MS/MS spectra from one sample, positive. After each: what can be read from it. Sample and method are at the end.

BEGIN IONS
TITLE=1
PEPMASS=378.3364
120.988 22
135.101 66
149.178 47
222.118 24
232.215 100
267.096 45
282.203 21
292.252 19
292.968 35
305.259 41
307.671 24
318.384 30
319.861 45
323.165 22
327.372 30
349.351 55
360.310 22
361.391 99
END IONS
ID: Tentative composition C22H45NNaO2+. This ion alone may not settle the call. Much of the strong signal is not assigned to this ion. tR 721 s.

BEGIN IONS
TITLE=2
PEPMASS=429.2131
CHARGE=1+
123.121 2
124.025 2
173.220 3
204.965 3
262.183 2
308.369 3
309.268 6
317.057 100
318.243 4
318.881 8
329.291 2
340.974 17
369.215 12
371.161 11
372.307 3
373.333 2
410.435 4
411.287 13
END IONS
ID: Tentative composition C20H38NaO4S2+. This scan alone may not settle the call. Much of the strong signal is not assigned to this ion. tR 702 s.

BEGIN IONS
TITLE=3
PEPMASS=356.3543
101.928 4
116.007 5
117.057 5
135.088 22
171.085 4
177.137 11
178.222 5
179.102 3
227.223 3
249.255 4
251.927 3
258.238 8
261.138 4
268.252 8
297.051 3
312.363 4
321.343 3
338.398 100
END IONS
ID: Tentative composition C22H46NO2+. Much of the strong signal is not assigned to this ion. tR 716 s.

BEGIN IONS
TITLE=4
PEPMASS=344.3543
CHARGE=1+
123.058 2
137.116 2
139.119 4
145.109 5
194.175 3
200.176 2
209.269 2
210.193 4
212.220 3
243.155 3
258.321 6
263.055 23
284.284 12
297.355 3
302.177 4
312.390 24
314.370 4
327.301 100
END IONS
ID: The ion is C21H46NO2+. This scan alone may not settle the call. Much of the strong signal is not assigned to this ion. tR 709 s.

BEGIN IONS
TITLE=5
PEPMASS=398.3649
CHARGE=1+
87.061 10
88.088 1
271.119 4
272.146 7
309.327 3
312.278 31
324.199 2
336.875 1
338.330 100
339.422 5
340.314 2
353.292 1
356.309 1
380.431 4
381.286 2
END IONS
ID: Tentative composition C24H48NO3+. This scan alone may not settle the call. Much of the strong signal is not assigned to this ion. tR 717 s.

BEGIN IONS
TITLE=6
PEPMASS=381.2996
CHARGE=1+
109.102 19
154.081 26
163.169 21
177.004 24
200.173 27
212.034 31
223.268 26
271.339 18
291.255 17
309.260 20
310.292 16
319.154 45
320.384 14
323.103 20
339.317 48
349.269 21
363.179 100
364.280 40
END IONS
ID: Tentative composition C21H42NaO4+. This ion alone may not settle the call. tR 718 s.

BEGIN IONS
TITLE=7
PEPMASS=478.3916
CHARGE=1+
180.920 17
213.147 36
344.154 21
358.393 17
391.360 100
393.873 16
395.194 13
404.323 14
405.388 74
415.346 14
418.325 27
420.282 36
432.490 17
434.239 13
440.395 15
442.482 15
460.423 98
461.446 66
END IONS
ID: Tentative composition C29H52NO4+. Much of the strong signal is not assigned to this ion. tR 717 s.

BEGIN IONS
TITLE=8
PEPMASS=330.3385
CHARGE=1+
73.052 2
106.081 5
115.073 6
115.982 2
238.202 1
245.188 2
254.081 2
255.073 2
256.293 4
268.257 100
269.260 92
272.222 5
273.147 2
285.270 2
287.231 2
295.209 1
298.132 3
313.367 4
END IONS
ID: The ion is C20H44NO2+. This scan alone may not settle the call. Much of the strong signal is not assigned to this ion. tR 711 s.

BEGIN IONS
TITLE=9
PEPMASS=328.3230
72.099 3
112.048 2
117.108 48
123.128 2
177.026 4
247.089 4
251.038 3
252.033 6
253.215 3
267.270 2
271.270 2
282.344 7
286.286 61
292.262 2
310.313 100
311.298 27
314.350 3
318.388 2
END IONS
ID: Neutral losses: NH3 to 311.298, H2O to 310.313. The ion is C20H42NO2+. tR 710 s.

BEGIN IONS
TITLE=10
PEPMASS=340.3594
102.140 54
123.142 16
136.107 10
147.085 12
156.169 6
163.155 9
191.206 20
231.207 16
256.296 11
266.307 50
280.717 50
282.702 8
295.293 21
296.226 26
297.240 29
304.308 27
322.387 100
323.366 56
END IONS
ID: Tentative composition C22H46NO+. This scan alone may not settle the call. Much of the strong signal is not assigned to this ion. tR 705 s.

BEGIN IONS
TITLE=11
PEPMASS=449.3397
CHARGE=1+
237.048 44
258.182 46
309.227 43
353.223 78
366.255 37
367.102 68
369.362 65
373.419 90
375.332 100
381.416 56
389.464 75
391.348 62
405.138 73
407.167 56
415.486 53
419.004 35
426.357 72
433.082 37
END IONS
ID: Tentative composition C26H45N2O4+. This scan alone may not settle the call. Much of the strong signal is not assigned to this ion. tR 724 s.

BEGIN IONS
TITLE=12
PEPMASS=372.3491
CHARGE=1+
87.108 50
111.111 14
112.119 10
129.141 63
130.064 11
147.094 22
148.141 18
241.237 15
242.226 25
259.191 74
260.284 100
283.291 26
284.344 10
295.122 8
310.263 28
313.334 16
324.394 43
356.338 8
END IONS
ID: Tentative composition C22H46NO3+. Much of the strong signal is not assigned to this ion. tR 714 s.

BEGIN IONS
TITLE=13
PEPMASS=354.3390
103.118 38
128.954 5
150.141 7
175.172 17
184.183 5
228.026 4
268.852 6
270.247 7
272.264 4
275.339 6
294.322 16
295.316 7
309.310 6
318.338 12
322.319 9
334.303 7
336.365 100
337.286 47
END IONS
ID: Tentative composition C22H44NO2+. This scan alone may not settle the call. Much of the strong signal is not assigned to this ion. tR 701 s.

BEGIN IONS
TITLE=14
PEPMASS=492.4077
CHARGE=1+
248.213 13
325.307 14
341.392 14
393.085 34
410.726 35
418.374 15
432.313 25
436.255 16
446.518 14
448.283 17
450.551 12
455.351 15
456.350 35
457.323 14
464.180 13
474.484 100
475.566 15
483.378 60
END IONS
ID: Tentative composition C30H54NO4+. This scan alone may not settle the call. Much of the strong signal is not assigned to this ion. tR 722 s.

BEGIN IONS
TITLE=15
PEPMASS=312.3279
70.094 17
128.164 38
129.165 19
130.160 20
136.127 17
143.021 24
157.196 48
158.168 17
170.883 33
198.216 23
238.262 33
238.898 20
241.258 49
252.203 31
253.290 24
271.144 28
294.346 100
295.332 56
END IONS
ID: Tentative composition C20H42NO+. This scan alone may not settle the call. Much of the strong signal is not assigned to this ion. tR 710 s.

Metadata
Organism: Homo sapiens
Instrument: LTQ Orbitrap Velos
Study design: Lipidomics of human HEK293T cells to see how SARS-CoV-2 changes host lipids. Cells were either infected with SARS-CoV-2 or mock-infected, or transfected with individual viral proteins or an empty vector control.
Treatment: viral protein N plasmid
Material: cells
Strain: HEK293T
Time: 48 h
Study: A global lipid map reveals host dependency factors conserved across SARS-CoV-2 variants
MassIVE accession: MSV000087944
